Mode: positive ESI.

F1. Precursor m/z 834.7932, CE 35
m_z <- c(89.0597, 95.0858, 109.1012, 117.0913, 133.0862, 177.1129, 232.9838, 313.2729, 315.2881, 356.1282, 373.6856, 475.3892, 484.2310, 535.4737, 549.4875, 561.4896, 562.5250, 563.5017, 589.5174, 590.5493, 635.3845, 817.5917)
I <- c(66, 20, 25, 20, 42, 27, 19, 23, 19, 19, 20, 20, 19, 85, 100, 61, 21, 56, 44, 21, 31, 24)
label <- c(NA, "C7H11+", "C8H13+", "C6H13O2+", NA, NA, NA, "C19H37O3+", NA, NA, NA, NA, NA, "C34H63O4+", "C35H65O4+", NA, NA, "C36H67O4+", NA, "C38H72NO3+", NA, NA)
Call: Ion formula probably C53H104NO5+. Estimated probability 0.88. The spectrum may be mixed. Elutes at 760 s.

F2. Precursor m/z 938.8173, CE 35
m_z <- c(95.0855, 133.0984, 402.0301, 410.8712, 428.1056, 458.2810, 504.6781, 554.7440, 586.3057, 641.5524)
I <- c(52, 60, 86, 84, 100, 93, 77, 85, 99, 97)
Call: Ion formula C60H108NO6+; adduct and structure open. Elutes at 760 s.

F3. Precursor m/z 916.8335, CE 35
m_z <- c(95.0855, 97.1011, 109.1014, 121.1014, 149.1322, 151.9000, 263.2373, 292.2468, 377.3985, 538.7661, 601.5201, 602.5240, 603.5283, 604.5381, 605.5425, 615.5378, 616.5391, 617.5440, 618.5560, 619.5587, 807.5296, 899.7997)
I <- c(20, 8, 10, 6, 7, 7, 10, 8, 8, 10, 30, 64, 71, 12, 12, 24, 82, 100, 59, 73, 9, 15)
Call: Ion formula C58H110NO6+; adduct and structure open. Elutes at 762 s.

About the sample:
Organism or sample type: Homo sapiens
Instrument: Obitrap ID-X Tribrid
This injection: clinical group: deceased body donor; method: reversed-phase C18, positive ESI, lipidomics; material: tibial bone; decomposition stage: Fresh; time: 2-10 days (fresh, pre-placement)
Title: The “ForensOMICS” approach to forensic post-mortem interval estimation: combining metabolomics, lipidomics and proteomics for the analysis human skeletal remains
